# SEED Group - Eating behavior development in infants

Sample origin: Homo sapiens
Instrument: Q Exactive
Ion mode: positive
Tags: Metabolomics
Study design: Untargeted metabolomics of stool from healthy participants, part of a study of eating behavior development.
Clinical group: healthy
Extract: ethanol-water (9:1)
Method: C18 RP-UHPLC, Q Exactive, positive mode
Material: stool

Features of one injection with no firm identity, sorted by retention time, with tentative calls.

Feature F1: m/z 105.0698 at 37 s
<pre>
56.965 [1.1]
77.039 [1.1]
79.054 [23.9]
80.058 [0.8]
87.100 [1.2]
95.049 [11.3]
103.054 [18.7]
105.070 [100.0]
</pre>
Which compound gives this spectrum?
The ion is C8H9+.

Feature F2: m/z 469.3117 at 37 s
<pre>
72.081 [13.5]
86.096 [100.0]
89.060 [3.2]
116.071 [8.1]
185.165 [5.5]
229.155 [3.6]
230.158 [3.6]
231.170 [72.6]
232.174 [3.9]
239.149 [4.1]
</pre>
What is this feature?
Ranked ion formulas (unconfirmed): C21H45N2O9+ 0.12. Small ions: 116.071 C5H10NO2+, 86.096 C5H12N+, 72.081 C4H10N+. Commonly read as 86.096 (leucine or isoleucine immonium), though other structures fit.

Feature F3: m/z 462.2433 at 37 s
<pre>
86.096 [67.5] (C5H12N+)
116.071 [81.0] (C5H10NO2+)
164.107 [36.7] (C10H14NO+)
170.081 [29.1] (C8H12NO3+)
230.139 [74.9] (C11H20NO4+)
235.144 [100.0] (C13H19N2O2+)
263.139 [86.5]
283.165 [53.1] (C14H23N2O4+ (loss of C6H13NO5))
293.149 [27.0]
378.203 [81.9] (C19H28N3O5+ (loss of CH8O4))
</pre>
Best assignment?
C20H36N3O9+; most likely C20H35N3O9 as [M+H]+. No structure assigned.
Ranked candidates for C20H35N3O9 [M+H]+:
  0.07 CC(C)CC(NC(=O)C(C)NCC(=O)C(O)C(O)C(O)CO)C(=O)N1CCCC1C(=O)O (in silico)
  0.05 CCC(C)C(NC(=O)C(C)NCC(=O)C(O)C(O)C(O)CO)C(=O)N1CCCC1C(=O)O (in silico)
  0.88 none of these

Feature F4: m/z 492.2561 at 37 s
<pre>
72.081 [32.0] (C4H10N+)
86.097 [33.8] (C5H12N+)
116.071 [85.7] (C5H10NO2+)
164.107 [31.9] (C10H14NO+)
230.139 [64.3] (C11H20NO4+)
265.155 [100.0] (C14H21N2O3+)
293.150 [76.8]
313.176 [32.8] (C15H25N2O5+ (loss of C6H13NO5))
341.172 [30.1] (C16H25N2O6+ (loss of C5H13NO4))
408.214 [60.7] (C20H30N3O6+ (loss of CH8O4))
</pre>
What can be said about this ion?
C21H38N3O10+; most likely C21H37N3O10 as [M+H]+. No structure assigned. Class: Carboxylic acids and derivatives.
Ranked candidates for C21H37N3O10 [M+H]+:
  0.09 CC(C)CC(NCC(=O)C(O)C(O)C(O)CO)C(=O)NC(C(=O)N1CCCC1C(=O)O)C(C)O (in silico)
  0.05 CCC(C)C(NCC(=O)C(O)C(O)C(O)CO)C(=O)NC(C(=O)N1CCCC1C(=O)O)C(C)O (in silico)
  0.86 none of these

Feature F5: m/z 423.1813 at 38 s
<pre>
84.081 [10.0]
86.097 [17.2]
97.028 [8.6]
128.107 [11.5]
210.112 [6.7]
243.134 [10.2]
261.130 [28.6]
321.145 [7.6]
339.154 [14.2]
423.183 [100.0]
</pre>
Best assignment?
Mass differences fit C6H10O5 to 261.130. Small ions: 128.107 C7H14NO+, 97.028 C5H5O2+, 86.097 C5H12N+, 84.081 C5H10N+. Commonly read as 86.097 (leucine or isoleucine immonium), 84.081 (lysine or pipecolate immonium), though other structures fit.

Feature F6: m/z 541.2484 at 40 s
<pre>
70.065 [34.5] (C4H8N+)
116.071 [23.0] (C5H10NO2+)
213.123 [100.0] (C10H17N2O3+)
216.123 [9.5] (C10H18NO4+)
282.142 [13.3] (C11H21N3NaO4+)
320.121 [11.2] (C13H19N3NaO5+)
324.153 [10.2] (C13H23N3NaO5+)
379.194 [13.2]
421.205 [16.8]
541.247 [40.9] (C22H38N4NaO10+ (precursor))
</pre>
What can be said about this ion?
Ion formula probably C22H38N4NaO10+.
Ranked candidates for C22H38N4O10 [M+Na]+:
  0.07 CC(C)CC(NCC(=O)C(O)C(O)C(O)CO)C(=O)NC(CCC(N)=O)C(=O)N1CCCC1C(=O)O (in silico)
  0.04 CCC(C)C(NCC(=O)C(O)C(O)C(O)CO)C(=O)NC(CCC(N)=O)C(=O)N1CCCC1C(=O)O (in silico)
  0.89 none of these

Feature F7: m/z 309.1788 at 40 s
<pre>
81.034 [14.9] (C5H5O+)
84.081 [16.9] (C5H10N+)
86.096 [28.2] (C5H12N+)
96.044 [25.8] (C5H6NO+)
150.091 [22.3] (C9H12NO+ (loss of C7H13NO3))
164.107 [100.0] (C10H14NO+ (loss of C6H11NO3))
196.097 [15.6] (C10H14NO3+ (loss of C6H11NO))
224.176 [28.5]
263.175 [18.6] (C15H23N2O2+ (loss of CH2O2))
309.180 [82.0] (C16H25N2O4+ (precursor))
</pre>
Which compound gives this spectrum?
C16H25N2O4+; most likely C16H24N2O4 as [M+H]+. No structure assigned.

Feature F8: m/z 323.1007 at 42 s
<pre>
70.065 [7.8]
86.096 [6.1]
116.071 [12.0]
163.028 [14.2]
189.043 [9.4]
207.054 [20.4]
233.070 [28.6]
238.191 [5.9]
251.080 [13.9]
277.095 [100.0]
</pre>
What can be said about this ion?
Likely metal adduct ion.

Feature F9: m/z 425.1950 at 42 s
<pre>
86.096 [74.8] (C5H12N+)
96.044 [20.4] (C5H6NO+)
164.107 [54.1] (C10H14NO+)
194.117 [21.9] (C11H16NO2+)
228.069 [25.2] (C10H14NO3S+ (loss of C7H19NO5))
230.139 [50.9] (C11H20NO4+ (loss of C6H13NO4S))
263.142 [22.0] (C11H23N2O3S+ (loss of C6H10O5))
341.153 [100.0] (C16H25N2O4S+ (loss of CH8O4))
371.164 [51.0] (C17H27N2O5S+ (loss of 3 H2O))
389.174 [47.2] (C17H29N2O6S+ (loss of 2 H2O))
</pre>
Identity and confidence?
Ion formula probably C17H33N2O8S+.

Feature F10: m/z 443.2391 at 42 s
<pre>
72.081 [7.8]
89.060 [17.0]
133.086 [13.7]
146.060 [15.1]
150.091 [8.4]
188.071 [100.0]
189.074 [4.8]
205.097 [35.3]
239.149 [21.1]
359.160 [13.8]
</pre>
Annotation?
Ranked ion formulas (unconfirmed): C21H35N2O8+ 0.26. Small ions: 150.091 C9H12NO+, 89.060 C4H9O2+, 72.081 C4H10N+. Commonly read as 89.060 (polyethylene glycol unit), though other structures fit.

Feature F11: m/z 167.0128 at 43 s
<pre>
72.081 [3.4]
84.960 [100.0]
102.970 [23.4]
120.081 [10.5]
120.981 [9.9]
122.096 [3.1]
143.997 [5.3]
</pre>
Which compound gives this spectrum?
Likely calcium adduct ion: CaC5H7N2O2+.

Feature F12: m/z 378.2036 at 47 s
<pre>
70.065 [20.8] (C4H8N+)
72.081 [39.7] (C4H10N+)
86.096 [12.5] (C5H12N+)
89.060 [5.6]
116.071 [100.0] (C5H10NO2+)
120.081 [15.3] (C8H10N+)
136.076 [94.2] (C8H10NO+)
235.144 [53.3] (C13H19N2O2+ (loss of C6H9NO3))
262.118 [5.4] (C13H16N3O3+ (loss of C6H12O2))
263.140 [13.8] (C14H19N2O3+ (loss of C5H9NO2))
</pre>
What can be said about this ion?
[M+H]+ of C19H27N3O5; a weak lead is Tyr-Val-Pro, CC(C)C(NC(=O)C(N)Cc1ccc(O)cc1)C(=O)N1CCCC1C(=O)O or something close to it. Class: Carboxylic acids and derivatives.
Ranked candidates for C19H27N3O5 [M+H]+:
  0.27 Val-Tyr-Pro, CC(C)C(N)C(=O)NC(Cc1ccc(O)cc1)C(=O)N1CCCC1C(=O)O
  0.20 Tyr-Val-Pro, CC(C)C(NC(=O)C(N)Cc1ccc(O)cc1)C(=O)N1CCCC1C(=O)O
  0.53 none of these

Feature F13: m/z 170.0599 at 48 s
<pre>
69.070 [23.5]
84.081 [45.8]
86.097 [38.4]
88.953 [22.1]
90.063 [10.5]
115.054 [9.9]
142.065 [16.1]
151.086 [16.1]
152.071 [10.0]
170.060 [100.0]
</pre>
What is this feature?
Ion formula probably C11H8NO+. This scan alone may not settle the call. Some main peaks are unassigned, so the spectrum may be mixed.

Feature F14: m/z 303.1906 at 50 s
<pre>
70.065 [9.3] (C4H8N+)
84.081 [11.6] (C5H10N+)
86.097 [37.3] (C5H12N+)
112.112 [19.0] (C7H14N+ (loss of C7H13NO5))
129.102 [9.6] (C6H13N2O+ (loss of C8H14O4))
144.102 [16.0] (C7H14NO2+ (loss of C7H13NO3))
158.118 [100.0] (C8H16NO2+ (loss of C6H11NO3))
245.128 [15.8]
257.186 [9.0] (C13H25N2O3+ (loss of CH2O2))
303.193 [9.3] (C14H27N2O5+ (precursor))
</pre>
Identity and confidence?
C14H27N2O5+; most likely C14H26N2O5 as [M+H]+. No structure assigned. This scan alone may not settle the call.

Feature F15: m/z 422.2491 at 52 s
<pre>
81.034 [33.9] (C5H5O+)
82.065 [24.0] (C5H8N+)
84.081 [66.9] (C5H10N+)
86.097 [67.6] (C5H12N+)
164.107 [40.9] (C10H14NO+)
185.165 [100.0] (C10H21N2O+)
195.149 [32.4] (C11H19N2O+)
230.139 [27.8] (C11H20NO4+ (loss of C7H16N2O4))
241.155 [57.7] (C12H21N2O3+ (loss of C6H15NO5))
338.207 [62.4] (C17H28N3O4+ (loss of CH8O4))
</pre>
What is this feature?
C18H36N3O8+; most likely C18H35N3O8 as [M+H]+. No structure assigned. Class: Carboxylic acids and derivatives.
